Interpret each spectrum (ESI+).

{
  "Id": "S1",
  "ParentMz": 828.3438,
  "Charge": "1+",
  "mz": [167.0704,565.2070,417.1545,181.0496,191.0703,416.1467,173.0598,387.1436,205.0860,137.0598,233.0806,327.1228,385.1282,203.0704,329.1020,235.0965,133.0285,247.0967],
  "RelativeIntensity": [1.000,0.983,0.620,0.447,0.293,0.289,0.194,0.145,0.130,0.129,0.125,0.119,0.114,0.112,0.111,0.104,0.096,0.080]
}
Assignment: [M+NH4]+ of C42H50O16; a weak lead is COc1cc(C(O)C(CO)Oc2c(OC)cc(C3OCC4C(c5cc(OC)c(OC(CO)C(O)c6ccc(O)c(OC)c6)c(OC)c5)OCC34)cc2OC)ccc1O or something close to it. Elutes at 375 s.
Peaks: 133.0285 C8H5O2+; 137.0598 C8H9O2+; 167.0704 C9H11O3+; 173.0598 C11H9O2+; 181.0496 C9H9O4+; 191.0703 C11H11O3+; 203.0704 C12H11O3+; 205.0860 C12H13O3+; 233.0806 C13H13O4+; 235.0965 C13H15O4+; 247.0967 C14H15O4+; 327.1228 C19H19O5+; 329.1020 C18H17O6+; 385.1282 C21H21O7+; 387.1436 C21H23O7+; 416.1467 C22H24O8+•; 417.1545 C22H25O8+; 565.2070 C31H33O10+
Chance of each structure for C42H50O16 [M+NH4]+: 0.20 COc1cc(C(O)C(CO)Oc2ccc(C(O)C(CO)Oc3c(OC)cc(C4OCC5C(c6cc(OC)c(O)c(OC)c6)OCC45)cc3OC)cc2OC)ccc1O; 0.07 COc1cc(C(O)C(CO)Oc2c(OC)cc(C3OCC4C(c5cc(OC)c(OC(CO)C(O)c6ccc(O)c(OC)c6)c(OC)c5)OCC34)cc2OC)ccc1O; 0.03 Phyllostadimer A, COc1cc(C(O)C2COC(c3cc(OC)c(O)c(OC)c3)C(C3COC(C(O)c4ccc(O)c(OC)c4)COC3c3cc(OC)c(O)c(OC)c3)CO2)ccc1O; 0.70 other

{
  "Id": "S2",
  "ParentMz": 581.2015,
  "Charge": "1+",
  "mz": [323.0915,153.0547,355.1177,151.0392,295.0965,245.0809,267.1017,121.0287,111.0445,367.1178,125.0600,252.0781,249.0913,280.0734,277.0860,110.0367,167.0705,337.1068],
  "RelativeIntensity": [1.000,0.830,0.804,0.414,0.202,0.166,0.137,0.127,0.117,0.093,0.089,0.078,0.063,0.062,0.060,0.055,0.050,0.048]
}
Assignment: Best ion formula, uncertain: C31H33O11+. Elutes at 378 s.
Peaks: 111.0445 C6H7O2+; 121.0287 C7H5O2+; 125.0600 C7H9O2+; 151.0392 C8H7O3+; 153.0547 C8H9O3+; 167.0705 C9H11O3+; 245.0809 C14H13O4+; 249.0913 C17H13O2+; 267.1017 C17H15O3+; 277.0860 C18H13O3+; 295.0965 C18H15O4+; 323.0915 C19H15O5+; 337.1068 C20H17O5+; 355.1177 C20H19O6+; 367.1178 C21H19O6+

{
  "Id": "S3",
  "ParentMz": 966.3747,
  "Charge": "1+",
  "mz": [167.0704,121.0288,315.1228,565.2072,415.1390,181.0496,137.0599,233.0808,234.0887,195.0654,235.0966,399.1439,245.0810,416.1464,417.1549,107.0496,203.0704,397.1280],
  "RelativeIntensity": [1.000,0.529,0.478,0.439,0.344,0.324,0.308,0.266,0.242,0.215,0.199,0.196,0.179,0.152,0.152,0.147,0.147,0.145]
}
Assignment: Best ion formula, uncertain: C49H60NO19+. Elutes at 379 s.
Peaks: 107.0496 C7H7O+; 121.0288 C7H5O2+; 137.0599 C8H9O2+; 167.0704 C9H11O3+; 181.0496 C9H9O4+; 195.0654 C10H11O4+; 203.0704 C12H11O3+; 233.0808 C13H13O4+; 234.0887 C13H14O4+•; 235.0966 C13H15O4+; 245.0810 C14H13O4+; 315.1228 C18H19O5+; 397.1280 C22H21O7+; 399.1439 C22H23O7+; 415.1390 C22H23O8+; 416.1464 C22H24O8+•; 417.1549 C22H25O8+; 565.2072 C31H33O10+

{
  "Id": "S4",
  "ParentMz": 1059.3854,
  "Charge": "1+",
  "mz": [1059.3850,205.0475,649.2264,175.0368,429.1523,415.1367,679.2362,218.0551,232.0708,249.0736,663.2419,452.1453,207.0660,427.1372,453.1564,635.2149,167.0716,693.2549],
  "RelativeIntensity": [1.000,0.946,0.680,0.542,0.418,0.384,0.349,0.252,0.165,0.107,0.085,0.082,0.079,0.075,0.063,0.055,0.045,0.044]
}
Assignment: Best ion formula, uncertain: C53H64NaO21+. Elutes at 380 s.
Peaks: 167.0716 C9H11O3+; 175.0368 C8H8NaO3+; 205.0475 C9H10NaO4+; 207.0660 C11H11O4+; 218.0551 C10H11NaO4+•; 232.0708 C11H13NaO4+•; 249.0736 C11H14NaO5+; 415.1367 C20H24NaO8+; 427.1372 C21H24NaO8+; 429.1523 C21H26NaO8+; 453.1564 C25H25O8+; 649.2264 C33H38NaO12+; 663.2419 C34H40NaO12+; 679.2362 C34H40NaO13+; 1059.3850 precursor
Chance of each structure for C53H64O21 [M+Na]+: 0.06 COc1cc(C(O)C(CO)Oc2ccc(C(O)C(CO)Oc3c(OC)cc(C4OCC5C(c6cc(OC)c(OC(CO)C(O)c7cc(OC)c(O)c(OC)c7)c(OC)c6)OCC45)cc3OC)cc2OC)ccc1O (in silico); 0.05 COc1cc(C(O)C(CO)Oc2c(OC)cc(C(O)C(CO)Oc3c(OC)cc(C4OCC5C(c6cc(OC)c(OC(CO)C(O)c7ccc(O)c(OC)c7)c(OC)c6)OCC45)cc3OC)cc2OC)ccc1O (in silico); 0.89 other

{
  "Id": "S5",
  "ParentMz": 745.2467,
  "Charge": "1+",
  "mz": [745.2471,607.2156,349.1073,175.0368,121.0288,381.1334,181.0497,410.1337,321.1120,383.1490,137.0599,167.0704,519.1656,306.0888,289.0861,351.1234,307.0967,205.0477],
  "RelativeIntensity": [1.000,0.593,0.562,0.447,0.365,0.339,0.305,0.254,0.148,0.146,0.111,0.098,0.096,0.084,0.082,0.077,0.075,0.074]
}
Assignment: Ranked ion formulas (unconfirmed): C33H46O17P+ 0.32; C38H42NaO14+ 0.14. Elutes at 380 s.

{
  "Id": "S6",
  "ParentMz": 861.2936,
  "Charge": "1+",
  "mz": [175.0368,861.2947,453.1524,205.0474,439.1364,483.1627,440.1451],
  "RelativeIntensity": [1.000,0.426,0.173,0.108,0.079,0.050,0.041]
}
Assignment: Best ion formula, uncertain: C43H50NaO17+. Elutes at 383 s.
Peaks: 175.0368 C8H8NaO3+; 205.0474 C9H10NaO4+; 439.1364 C22H24NaO8+; 453.1524 C23H26NaO8+; 483.1627 C24H28NaO9+; 861.2947 precursor

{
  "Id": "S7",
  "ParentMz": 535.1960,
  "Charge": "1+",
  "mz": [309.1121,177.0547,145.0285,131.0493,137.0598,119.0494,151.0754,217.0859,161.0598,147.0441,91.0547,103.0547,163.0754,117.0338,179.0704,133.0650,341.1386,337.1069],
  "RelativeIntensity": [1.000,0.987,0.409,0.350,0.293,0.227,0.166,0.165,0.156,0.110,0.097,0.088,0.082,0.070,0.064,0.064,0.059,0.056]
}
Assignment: Ion C30H31O9+, likely [M+H]+ of C30H30O9; structure open. Elutes at 385 s.
Peaks: 91.0547 C7H7+; 103.0547 C8H7+; 117.0338 C8H5O+; 119.0494 C8H7O+; 131.0493 C9H7O+; 133.0650 C9H9O+; 137.0598 C8H9O2+; 145.0285 C9H5O2+; 147.0441 C9H7O2+; 151.0754 C9H11O2+; 161.0598 C10H9O2+; 163.0754 C10H11O2+; 177.0547 C10H9O3+; 179.0704 C10H11O3+; 217.0859 C13H13O3+; 309.1121 C19H17O4+; 337.1069 C20H17O5+; 341.1386 C20H21O5+
Chance of each structure for C30H30O9 [M+H]+: 0.16 COC(=O)C=Cc1ccc(OC(CO)C(Oc2ccc(C=CC(=O)OC)cc2)c2ccc(O)c(OC)c2)cc1; 0.84 other

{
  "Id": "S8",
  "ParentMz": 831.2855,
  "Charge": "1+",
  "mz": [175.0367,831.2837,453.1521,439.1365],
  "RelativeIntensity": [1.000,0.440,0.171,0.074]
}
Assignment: Ion C42H48NaO16+, likely [M+Na]+ of C42H48O16; structure open. Elutes at 385 s.
Peaks: 175.0367 C8H8NaO3+; 439.1365 C22H24NaO8+; 453.1521 C23H26NaO8+; 831.2837 precursor
Chance of each structure for C42H48O16 [M+Na]+: 0.07 COc1cc(C(=O)C(CO)Oc2c(OC)cc(C3OCC4C(c5cc(OC)c(OC(CO)C(O)c6ccc(O)c(OC)c6)c(OC)c5)OCC34)cc2OC)ccc1O (in silico); 0.03 COc1cc(C(=O)C(CO)Oc2ccc(C(O)C(CO)Oc3c(OC)cc(C4OCC5C(c6cc(OC)c(O)c(OC)c6)OCC45)cc3OC)cc2OC)ccc1O (in silico); 0.03 COc1cc(C(=O)C(CO)Oc2c(OC)cc(C3OCC4C(c5cc(OC)c(OC(CO)C(O)c6cccc(O)c6OC)c(OC)c5)OCC34)cc2OC)ccc1O (in silico); 0.87 other

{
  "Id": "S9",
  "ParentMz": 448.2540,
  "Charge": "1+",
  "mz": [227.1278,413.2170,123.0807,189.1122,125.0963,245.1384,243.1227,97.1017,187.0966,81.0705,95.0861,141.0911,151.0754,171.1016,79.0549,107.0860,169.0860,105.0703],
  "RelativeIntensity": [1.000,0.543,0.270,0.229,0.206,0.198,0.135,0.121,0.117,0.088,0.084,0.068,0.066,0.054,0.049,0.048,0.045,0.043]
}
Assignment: Best ion formula, uncertain: C21H38NO9+. Elutes at 385 s.
Peaks: 79.0549 C6H7+; 81.0705 C6H9+; 95.0861 C7H11+; 97.1017 C7H13+; 105.0703 C8H9+; 107.0860 C8H11+; 123.0807 C8H11O+; 125.0963 C8H13O+; 141.0911 C8H13O2+; 151.0754 C9H11O2+; 169.0860 C9H13O3+; 171.1016 C9H15O3+; 187.0966 C9H15O4+; 189.1122 C9H17O4+; 227.1278 C12H19O4+; 243.1227 C12H19O5+; 245.1384 C12H21O5+; 413.2170 C21H33O8+ (loss of H2O + NH3)

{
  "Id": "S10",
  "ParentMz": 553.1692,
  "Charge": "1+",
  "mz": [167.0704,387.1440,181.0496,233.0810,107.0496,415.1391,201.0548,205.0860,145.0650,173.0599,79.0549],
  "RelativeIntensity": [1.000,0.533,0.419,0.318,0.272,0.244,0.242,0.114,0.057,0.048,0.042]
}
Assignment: Low-mass fragments fit 107.0496 C7H7O+. Ranked ion formulas (unconfirmed): C29H29O11+ 0.19. Elutes at 388 s.

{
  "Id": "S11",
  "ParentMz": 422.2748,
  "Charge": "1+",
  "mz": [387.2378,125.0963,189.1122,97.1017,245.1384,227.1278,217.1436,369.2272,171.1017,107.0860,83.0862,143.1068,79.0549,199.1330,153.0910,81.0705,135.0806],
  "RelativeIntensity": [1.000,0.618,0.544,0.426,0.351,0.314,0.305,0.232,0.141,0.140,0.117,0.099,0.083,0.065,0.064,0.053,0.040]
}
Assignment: Best ion formula, uncertain: C20H40NO8+. Elutes at 389 s.
Peaks: 79.0549 C6H7+; 81.0705 C6H9+; 83.0862 C6H11+; 97.1017 C7H13+; 107.0860 C8H11+; 125.0963 C8H13O+; 135.0806 C9H11O+; 143.1068 C8H15O2+; 153.0910 C9H13O2+; 171.1017 C9H15O3+; 189.1122 C9H17O4+; 199.1330 C11H19O3+; 217.1436 C11H21O4+; 227.1278 C12H19O4+; 245.1384 C12H21O5+; 369.2272 C20H33O6+ (loss of 2 H2O + NH3); 387.2378 C20H35O7+ (loss of H2O + NH3)

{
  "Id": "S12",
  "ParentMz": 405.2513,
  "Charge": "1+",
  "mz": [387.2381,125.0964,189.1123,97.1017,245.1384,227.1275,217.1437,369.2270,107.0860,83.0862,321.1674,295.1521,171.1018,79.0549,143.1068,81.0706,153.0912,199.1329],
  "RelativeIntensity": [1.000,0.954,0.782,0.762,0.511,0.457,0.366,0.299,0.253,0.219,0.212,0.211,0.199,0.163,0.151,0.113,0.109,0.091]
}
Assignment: Low-mass fragments fit 171.1018 C9H15O3+, 143.1068 C8H15O2+, 125.0964 C8H13O+, 107.0860 C8H11+, 97.1017 C7H13+, 83.0862 C6H11+, 81.0706 C6H9+, 79.0549 C6H7+. Elutes at 391 s.

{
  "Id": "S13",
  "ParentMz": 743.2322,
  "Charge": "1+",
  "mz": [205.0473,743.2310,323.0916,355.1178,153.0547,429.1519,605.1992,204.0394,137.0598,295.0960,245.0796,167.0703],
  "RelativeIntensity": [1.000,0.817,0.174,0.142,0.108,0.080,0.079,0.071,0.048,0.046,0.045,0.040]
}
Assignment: Low-mass fragments fit 153.0547 C8H9O3+. Ranked ion formulas (unconfirmed): C33H44O17P+ 0.29; C38H40NaO14+ 0.09. Elutes at 393 s.

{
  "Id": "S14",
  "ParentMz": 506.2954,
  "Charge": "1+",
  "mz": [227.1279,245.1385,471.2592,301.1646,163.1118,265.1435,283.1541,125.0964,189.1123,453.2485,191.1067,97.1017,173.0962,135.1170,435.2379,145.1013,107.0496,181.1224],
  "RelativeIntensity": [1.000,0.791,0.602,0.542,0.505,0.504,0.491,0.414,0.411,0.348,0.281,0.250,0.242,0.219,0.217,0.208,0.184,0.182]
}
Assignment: Best ion formula, uncertain: C24H44NO10+. Elutes at 396 s.
Peaks: 97.1017 C7H13+; 107.0496 C7H7O+; 125.0964 C8H13O+; 135.1170 C10H15+; 145.1013 C11H13+; 163.1118 C11H15O+; 173.0962 C12H13O+; 181.1224 C11H17O2+; 189.1123 C9H17O4+; 191.1067 C12H15O2+; 227.1279 C12H19O4+; 245.1385 C12H21O5+; 265.1435 C15H21O4+; 283.1541 C15H23O5+; 301.1646 C15H25O6+; 435.2379 C24H35O7+ (loss of H9NO3); 453.2485 C24H37O8+ (loss of 2 H2O + NH3); 471.2592 C24H39O9+ (loss of H2O + NH3)

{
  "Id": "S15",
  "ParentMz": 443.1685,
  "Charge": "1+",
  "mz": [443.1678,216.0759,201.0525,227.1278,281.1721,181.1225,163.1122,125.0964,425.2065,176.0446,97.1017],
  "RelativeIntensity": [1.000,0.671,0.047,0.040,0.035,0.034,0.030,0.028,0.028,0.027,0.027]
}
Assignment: Ion C22H28NaO8+, likely [M+Na]+ of C22H28O8; structure open. Elutes at 396 s.
Peaks: 97.1017 C7H13+; 125.0964 C8H13O+; 163.1122 C11H15O+; 181.1225 C11H17O2+; 201.0525 C10H10NaO3+; 216.0759 C11H13NaO3+•; 227.1278 C12H19O4+; 443.1678 precursor
Chance of each structure for C22H28O8 [M+Na]+: 0.08 CC=Cc1cc(OC)c(OC(CO)C(O)c2cc(OC)c(O)c(OC)c2)c(OC)c1 (in silico); 0.03 C=CCc1cc(OC)c(OC(CO)C(O)c2cc(O)c(OC)c(OC)c2)c(OC)c1 (in silico); 0.89 other

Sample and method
Organism: Mus musculus
Acquired on: Q Exactive
Study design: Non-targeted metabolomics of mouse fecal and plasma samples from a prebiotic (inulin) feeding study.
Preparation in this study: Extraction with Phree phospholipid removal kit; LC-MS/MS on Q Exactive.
Extract: Phree phospholipid removal kit
Treatment: inulin prebiotic
Data set: Plasma and Fecal Samples
Tags: metabolomics, plasma
Repository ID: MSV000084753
